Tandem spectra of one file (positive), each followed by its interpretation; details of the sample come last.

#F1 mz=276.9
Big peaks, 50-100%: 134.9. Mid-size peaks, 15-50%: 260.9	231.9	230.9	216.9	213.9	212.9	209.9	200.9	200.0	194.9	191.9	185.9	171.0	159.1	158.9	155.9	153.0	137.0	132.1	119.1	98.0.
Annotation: Reads as inorganic or metal-containing ion. (p = 0.65). Observed at 110 s.

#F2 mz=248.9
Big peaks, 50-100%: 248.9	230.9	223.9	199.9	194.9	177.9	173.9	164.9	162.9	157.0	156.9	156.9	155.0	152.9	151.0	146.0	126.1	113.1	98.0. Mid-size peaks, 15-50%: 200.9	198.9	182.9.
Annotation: Reads as inorganic or metal-containing ion. (p = 0.65). Observed at 111 s.

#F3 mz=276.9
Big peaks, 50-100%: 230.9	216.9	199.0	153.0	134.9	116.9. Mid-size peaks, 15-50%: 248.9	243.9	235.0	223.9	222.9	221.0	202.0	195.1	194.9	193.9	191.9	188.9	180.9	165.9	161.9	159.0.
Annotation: Reads as inorganic or metal-containing ion. (p = 0.65). Observed at 112 s.

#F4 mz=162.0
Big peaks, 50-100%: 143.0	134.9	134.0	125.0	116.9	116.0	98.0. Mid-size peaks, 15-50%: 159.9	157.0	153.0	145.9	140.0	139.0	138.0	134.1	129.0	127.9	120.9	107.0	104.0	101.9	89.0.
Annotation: Reads as inorganic or metal-containing ion. (p = 0.80). Observed at 113 s.

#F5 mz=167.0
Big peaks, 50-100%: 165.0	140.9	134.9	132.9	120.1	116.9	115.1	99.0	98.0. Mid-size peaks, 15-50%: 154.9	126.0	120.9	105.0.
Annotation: Reads as inorganic or metal-containing ion. (p = 0.65). Observed at 113 s.

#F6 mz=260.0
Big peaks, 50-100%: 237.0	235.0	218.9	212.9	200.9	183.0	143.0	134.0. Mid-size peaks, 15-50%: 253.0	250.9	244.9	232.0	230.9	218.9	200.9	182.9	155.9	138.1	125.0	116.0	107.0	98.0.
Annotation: Reads as inorganic or metal-containing ion. (p = 0.65). Observed at 114 s.

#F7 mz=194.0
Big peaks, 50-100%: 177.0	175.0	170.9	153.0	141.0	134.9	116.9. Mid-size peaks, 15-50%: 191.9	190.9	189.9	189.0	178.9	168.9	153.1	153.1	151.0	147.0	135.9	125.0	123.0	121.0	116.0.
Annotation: Reads as inorganic or metal-containing ion. (p = 0.65). Observed at 117 s.

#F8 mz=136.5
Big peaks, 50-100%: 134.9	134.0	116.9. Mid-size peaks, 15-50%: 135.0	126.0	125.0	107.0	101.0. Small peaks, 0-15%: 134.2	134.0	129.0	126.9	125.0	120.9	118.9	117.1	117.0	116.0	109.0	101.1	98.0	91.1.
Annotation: Reads as inorganic or metal-containing ion. (p = 0.80). Observed at 117 s.

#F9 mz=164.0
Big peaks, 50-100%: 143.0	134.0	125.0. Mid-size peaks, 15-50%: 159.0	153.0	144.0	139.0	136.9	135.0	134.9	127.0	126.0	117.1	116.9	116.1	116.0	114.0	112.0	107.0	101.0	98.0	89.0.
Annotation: Reads as inorganic or metal-containing ion. (p = 0.80). Observed at 118 s.

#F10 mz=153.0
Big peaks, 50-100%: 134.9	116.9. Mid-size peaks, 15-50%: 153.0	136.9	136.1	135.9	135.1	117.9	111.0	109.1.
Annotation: Reads as inorganic or metal-containing ion. (p = 0.80). Observed at 118 s.

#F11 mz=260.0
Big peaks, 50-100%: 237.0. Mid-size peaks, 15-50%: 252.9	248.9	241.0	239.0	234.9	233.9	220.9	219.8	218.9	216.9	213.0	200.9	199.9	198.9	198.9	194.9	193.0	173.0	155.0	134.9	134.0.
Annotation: Reads as inorganic or metal-containing ion. (p = 0.65). Observed at 119 s.

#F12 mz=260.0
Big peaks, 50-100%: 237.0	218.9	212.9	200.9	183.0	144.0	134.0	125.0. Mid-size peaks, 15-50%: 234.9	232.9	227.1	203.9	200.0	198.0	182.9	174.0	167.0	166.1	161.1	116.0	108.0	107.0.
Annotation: Reads as inorganic or metal-containing ion. (p = 0.65). Observed at 121 s.

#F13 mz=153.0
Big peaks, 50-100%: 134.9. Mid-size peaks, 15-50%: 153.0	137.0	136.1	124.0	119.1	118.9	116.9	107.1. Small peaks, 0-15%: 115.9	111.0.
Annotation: Reads as inorganic or metal-containing ion. (p = 0.65). Observed at 121 s.

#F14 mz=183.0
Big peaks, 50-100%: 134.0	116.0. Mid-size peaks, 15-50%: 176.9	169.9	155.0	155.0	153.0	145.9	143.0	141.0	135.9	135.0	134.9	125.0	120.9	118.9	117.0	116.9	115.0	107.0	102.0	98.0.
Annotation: Reads as inorganic or metal-containing ion. (p = 0.65). Observed at 122 s.

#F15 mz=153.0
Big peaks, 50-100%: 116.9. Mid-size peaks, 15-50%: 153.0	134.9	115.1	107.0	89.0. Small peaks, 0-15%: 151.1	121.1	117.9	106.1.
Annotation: Reads as inorganic or metal-containing ion. (p = 0.80). Observed at 123 s.

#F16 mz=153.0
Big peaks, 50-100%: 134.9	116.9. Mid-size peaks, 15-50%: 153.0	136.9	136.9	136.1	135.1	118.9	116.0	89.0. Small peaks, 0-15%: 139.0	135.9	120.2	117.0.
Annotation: Reads as inorganic or metal-containing ion. (p = 0.80). Observed at 125 s.

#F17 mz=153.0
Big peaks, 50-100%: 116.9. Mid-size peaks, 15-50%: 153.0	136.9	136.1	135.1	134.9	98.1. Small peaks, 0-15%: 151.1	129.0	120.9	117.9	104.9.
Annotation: Reads as inorganic or metal-containing ion. (p = 0.80). Observed at 127 s.

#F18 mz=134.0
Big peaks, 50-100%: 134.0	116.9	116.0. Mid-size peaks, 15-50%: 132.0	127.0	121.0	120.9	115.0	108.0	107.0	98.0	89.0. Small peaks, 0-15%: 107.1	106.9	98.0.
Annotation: Reads as inorganic or metal-containing ion. (p = 0.80). Observed at 128 s.

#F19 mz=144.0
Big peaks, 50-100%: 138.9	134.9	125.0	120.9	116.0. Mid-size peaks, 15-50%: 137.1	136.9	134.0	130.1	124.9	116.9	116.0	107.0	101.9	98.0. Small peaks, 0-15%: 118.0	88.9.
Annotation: Reads as inorganic or metal-containing ion. This scan alone may not settle the call. (p = 0.72). Observed at 128 s.

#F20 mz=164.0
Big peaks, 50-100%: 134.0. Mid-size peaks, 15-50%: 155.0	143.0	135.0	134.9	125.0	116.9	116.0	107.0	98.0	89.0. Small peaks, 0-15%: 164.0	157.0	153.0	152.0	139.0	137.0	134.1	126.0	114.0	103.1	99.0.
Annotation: Reads as inorganic or metal-containing ion. (p = 0.80). Observed at 129 s.

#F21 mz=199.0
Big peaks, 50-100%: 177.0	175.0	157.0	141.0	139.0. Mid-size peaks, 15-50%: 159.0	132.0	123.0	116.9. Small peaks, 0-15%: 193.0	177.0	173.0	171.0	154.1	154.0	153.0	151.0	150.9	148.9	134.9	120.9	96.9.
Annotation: Reads as inorganic or metal-containing ion. (p = 0.80). Observed at 130 s.

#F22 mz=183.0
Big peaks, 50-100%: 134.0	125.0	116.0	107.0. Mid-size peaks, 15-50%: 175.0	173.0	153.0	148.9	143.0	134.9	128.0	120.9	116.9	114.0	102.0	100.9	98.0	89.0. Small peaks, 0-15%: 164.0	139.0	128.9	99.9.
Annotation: Reads as inorganic or metal-containing ion. (p = 0.65). Observed at 135 s.

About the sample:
Sample origin: Homo sapiens
Mass spectrometer: maXis
Sample: material: sputum; method: Bruker maXis qTOF, positive mode, LC-MS/MS; extract: ethyl acetate then methanol; clinical group: cystic fibrosis
Study: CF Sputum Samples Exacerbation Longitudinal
